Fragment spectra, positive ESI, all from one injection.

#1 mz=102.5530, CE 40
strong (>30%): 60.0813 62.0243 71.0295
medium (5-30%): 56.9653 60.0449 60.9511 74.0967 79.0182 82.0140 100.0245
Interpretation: Not annotated. The spectrum may be mixed. Elutes at 300 s.

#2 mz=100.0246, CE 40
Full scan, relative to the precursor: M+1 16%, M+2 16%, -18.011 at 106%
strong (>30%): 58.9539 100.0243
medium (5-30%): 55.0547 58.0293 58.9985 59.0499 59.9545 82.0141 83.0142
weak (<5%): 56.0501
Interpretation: Neutral losses: H2O to 82.0141. Elutes at 311 s.

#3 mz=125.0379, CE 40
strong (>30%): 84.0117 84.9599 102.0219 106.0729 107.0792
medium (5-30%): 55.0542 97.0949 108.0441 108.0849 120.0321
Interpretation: Unassigned. Elutes at 287 s.

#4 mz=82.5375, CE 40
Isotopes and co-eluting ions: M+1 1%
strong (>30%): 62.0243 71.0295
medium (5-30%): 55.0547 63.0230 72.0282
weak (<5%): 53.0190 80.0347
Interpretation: No annotation. Elutes at 322 s.

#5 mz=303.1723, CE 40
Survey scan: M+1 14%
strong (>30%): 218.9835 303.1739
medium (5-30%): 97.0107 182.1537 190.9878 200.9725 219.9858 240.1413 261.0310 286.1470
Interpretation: Neutral losses: NH3 to 286.1470. Elutes at 290 s.

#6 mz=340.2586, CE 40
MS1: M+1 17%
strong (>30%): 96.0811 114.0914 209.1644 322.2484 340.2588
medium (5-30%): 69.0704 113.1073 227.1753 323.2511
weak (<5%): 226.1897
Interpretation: [M+H]+ of C18H33N3O3, probably O=C1CCCCCNC(=O)CCCCCNC(=O)CCCCCN1. Likely class: Lactams. Confidence 0.75. Elutes at 302 s.
Ranked candidates for C18H33N3O3 [M+H]+: O=C1CCCCCNC(=O)CCCCCNC(=O)CCCCCN1: 75%; not listed: 25%
Assigned peaks: 69.0704 C5H9+; 96.0811 C6H10N+; 113.1073 C6H13N2+; 114.0914 C6H12NO+; 209.1644 C12H21N2O+; 227.1753 C12H23N2O2+; 322.2484 C18H32N3O2+ (loss of H2O); 340.2588 C18H34N3O3+ precursor

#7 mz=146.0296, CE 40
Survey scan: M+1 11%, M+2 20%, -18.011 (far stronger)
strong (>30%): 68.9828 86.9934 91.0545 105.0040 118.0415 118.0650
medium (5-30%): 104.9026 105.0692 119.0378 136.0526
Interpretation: Likely magnesium adduct ion: MgC3H8NO4+. Confidence 0.61. Elutes at 287 s.

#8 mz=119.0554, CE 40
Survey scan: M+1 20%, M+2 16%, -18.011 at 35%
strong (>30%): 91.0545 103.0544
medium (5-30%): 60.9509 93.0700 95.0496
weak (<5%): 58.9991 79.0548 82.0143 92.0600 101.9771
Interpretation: Unknown. Elutes at 304 s.

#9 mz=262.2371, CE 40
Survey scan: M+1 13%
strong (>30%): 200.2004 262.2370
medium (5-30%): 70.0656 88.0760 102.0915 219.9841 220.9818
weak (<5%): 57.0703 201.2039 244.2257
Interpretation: [M+H]+ of C14H31NO3; best candidate, uncertain: 2-[2-(2-hydroxyethoxy)ethyl-octylamino]ethanol, CCCCCCCCN(CCO)CCOCCO. Confidence 0.68. Elutes at 322 s.
Ranked candidates for C14H31NO3 [M+H]+: 2-[2-(2-hydroxyethoxy)ethyl-octylamino]ethanol, CCCCCCCCN(CCO)CCOCCO: 68%; not listed: 32%
Assigned peaks: 57.0703 C4H9+; 70.0656 C4H8N+; 88.0760 C4H10NO+; 102.0915 C5H12NO+; 200.2004 C12H26NO+ (loss of C2H6O2); 262.2370 C14H32NO3+ precursor

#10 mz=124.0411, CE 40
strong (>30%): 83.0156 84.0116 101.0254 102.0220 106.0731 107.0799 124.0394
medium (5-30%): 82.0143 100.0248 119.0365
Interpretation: Unassigned. Elutes at 295 s.

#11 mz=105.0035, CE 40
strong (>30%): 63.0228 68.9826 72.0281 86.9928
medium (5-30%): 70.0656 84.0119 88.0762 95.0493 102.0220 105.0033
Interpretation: Neutral losses: H2O to 86.9928, 2 H2O to 68.9826. The spectrum may be mixed. Elutes at 316 s.

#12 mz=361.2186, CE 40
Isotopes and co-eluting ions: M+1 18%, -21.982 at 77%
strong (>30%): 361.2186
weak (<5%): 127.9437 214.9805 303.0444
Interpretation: Composition C16H34NaO7+; not identified further. Another ion of the same compound would help confirm this. Elutes at 288 s.

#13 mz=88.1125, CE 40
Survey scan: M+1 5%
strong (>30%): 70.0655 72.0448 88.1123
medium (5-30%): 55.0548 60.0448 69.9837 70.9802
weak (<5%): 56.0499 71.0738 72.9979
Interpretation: Not annotated. Elutes at 286 s.

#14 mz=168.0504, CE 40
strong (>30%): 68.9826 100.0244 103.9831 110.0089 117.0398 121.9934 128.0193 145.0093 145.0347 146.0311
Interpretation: Likely magnesium adduct ion: MgC6H10NO3+. Confidence 0.54. The spectrum may be mixed. Elutes at 303 s.

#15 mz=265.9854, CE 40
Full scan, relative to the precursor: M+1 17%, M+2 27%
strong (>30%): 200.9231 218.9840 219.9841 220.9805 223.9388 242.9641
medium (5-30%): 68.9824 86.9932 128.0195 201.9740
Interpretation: Likely inorganic or metal-containing ion. Confidence 0.80. Elutes at 292 s.

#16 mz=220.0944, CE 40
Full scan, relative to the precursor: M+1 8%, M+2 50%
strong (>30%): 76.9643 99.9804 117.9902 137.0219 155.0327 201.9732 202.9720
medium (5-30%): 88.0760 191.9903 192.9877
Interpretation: Small ions: 88.0760 C4H10NO+. Elutes at 317 s.

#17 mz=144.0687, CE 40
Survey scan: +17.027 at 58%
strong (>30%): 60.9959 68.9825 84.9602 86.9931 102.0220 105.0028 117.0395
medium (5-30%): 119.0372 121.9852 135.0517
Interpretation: Neutral losses: C3H6 to 102.0220. Elutes at 309 s.

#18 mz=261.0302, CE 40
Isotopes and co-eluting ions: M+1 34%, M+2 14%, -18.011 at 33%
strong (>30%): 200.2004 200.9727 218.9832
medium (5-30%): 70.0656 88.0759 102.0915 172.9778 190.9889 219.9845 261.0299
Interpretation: Likely inorganic or metal-containing ion. This scan alone may not settle the call. Confidence 0.78. Elutes at 320 s.

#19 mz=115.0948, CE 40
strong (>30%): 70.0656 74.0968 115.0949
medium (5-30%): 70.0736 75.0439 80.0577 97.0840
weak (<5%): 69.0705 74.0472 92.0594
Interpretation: Neutral losses: H2O to 97.0840, H2O + NH3 to 80.0577, CH3NO to 70.0736. Elutes at 285 s.

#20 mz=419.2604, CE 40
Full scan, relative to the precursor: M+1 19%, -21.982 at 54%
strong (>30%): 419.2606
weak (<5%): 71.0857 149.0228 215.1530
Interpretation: Tentative composition C19H40NaO8+. Another ion of the same compound would help confirm this. Elutes at 320 s.

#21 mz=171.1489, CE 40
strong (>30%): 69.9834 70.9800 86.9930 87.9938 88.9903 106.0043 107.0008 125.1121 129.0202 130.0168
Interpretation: Tentative composition C9H19N2O+. The call may need more than this one scan. Much of the strong signal is not assigned to this ion. The spectrum may be mixed. Elutes at 316 s.

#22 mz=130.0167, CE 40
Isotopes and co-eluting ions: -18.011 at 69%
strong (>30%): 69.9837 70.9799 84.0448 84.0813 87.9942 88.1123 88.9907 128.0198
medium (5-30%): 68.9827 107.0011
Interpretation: No confident match or formula. Elutes at 310 s.

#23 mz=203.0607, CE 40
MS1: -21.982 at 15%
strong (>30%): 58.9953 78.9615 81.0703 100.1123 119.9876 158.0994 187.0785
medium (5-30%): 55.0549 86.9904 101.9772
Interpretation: No confident match or formula. Elutes at 285 s.

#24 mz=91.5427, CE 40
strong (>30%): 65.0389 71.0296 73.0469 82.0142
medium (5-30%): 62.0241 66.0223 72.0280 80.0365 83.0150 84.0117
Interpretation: Unassigned. The spectrum may be mixed. Elutes at 320 s.

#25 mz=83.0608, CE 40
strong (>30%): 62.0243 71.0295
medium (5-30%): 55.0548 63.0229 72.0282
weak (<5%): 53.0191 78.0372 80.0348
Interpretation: Small ions: 55.0548 C4H7+. The spectrum may be mixed. Elutes at 289 s.

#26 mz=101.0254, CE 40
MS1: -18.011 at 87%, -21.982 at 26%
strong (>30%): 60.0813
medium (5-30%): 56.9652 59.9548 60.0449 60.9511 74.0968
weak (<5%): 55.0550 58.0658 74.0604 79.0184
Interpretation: Unknown. Elutes at 304 s.

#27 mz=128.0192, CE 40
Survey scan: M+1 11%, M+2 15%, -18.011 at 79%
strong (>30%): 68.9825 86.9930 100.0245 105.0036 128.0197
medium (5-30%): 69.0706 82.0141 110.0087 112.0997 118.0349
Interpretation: Likely magnesium adduct ion: MgC3H6NO3+. Confidence 0.82. Elutes at 287 s.

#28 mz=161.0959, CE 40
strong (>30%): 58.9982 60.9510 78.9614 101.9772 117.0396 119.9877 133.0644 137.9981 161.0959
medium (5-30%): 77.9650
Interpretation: Tentative composition C11H13O+. Much of the strong signal is not assigned to this ion. The spectrum may be mixed. Elutes at 291 s.

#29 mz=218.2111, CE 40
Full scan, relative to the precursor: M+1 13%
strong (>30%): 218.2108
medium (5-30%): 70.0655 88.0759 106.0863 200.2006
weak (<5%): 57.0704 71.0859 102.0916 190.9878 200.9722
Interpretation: [M+H]+ of C12H27NO2; best candidate, uncertain: 2-[2-hydroxyethyl(octyl)amino]ethanol, CCCCCCCCN(CCO)CCO. Likely class: Organonitrogen compounds. Confidence 0.59. Elutes at 317 s.
Ranked candidates: 2-[2-hydroxyethyl(octyl)amino]ethanol, CCCCCCCCN(CCO)CCO as [M+H]+: 59%; Dodecanoic acid, CCCCCCCCCCCC(=O)O as [M+NH4]+: 7%; not listed: 34%
Assigned peaks: 57.0704 C4H9+; 70.0655 C4H8N+; 71.0859 C5H11+; 88.0759 C4H10NO+; 102.0916 C5H12NO+; 106.0863 C4H12NO2+; 200.2006 C12H26NO+ (loss of H2O); 218.2108 C12H28NO2+ precursor

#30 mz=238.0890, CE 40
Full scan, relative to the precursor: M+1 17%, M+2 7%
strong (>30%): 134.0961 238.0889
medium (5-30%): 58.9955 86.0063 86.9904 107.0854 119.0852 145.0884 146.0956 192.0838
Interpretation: [M+H]+ of C12H15NO2S; a weak lead is 2-(3,4-dimethylphenyl)-1,3-thiazolidine-4-carboxylic acid, Cc1ccc(C2NC(C(=O)O)CS2)cc1C or something close to it. Confidence 0.51. Elutes at 314 s.
Ranked candidates for C12H15NO2S [M+H]+: 2-(3,5-dimethylphenyl)-1,3-thiazolidine-4-carboxylic acid, Cc1cc(C)cc(C2NC(C(=O)O)CS2)c1: 30%; 2-(3,4-dimethylphenyl)-1,3-thiazolidine-4-carboxylic acid, Cc1ccc(C2NC(C(=O)O)CS2)cc1C: 27%; 2-(2,5-dimethylphenyl)-1,3-thiazolidine-4-carboxylic acid, Cc1ccc(C)c(C2NC(C(=O)O)CS2)c1: 3%; not listed: 40%
Assigned peaks: 58.9955 C2H3S+; 86.0063 C3H4NS+; 86.9904 C3H3OS+; 107.0854 C8H11+; 119.0852 C9H11+; 134.0961 C9H12N+; 145.0884 C10H11N+•; 146.0956 C10H12N+ (loss of C2H4O2S); 192.0838 C11H14NS+ (loss of CH2O2); 238.0889 C12H16NO2S+ precursor

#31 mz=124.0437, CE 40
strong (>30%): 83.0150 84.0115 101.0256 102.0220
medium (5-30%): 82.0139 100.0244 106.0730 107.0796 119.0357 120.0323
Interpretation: No confident match or formula. Elutes at 318 s.

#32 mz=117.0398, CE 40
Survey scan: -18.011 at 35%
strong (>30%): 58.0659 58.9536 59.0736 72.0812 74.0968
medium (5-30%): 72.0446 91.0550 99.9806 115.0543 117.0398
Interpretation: Unassigned. Elutes at 295 s.

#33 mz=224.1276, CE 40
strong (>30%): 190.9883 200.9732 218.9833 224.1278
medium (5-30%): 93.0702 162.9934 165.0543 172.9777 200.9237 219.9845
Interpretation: Tentative composition C12H18NO3+. Much of the strong signal is not assigned to this ion. Elutes at 314 s.

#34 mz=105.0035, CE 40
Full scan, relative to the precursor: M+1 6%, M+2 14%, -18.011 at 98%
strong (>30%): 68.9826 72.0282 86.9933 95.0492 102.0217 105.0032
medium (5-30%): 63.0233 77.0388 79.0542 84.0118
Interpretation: Neutral losses: H2O to 86.9933, 2 H2O to 68.9826. Elutes at 286 s.

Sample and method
Sample origin: Homo sapiens
Instrument: Thermo Orbitrap Exploris 120
Material: whole blood
Method: positive ion mode, C18
This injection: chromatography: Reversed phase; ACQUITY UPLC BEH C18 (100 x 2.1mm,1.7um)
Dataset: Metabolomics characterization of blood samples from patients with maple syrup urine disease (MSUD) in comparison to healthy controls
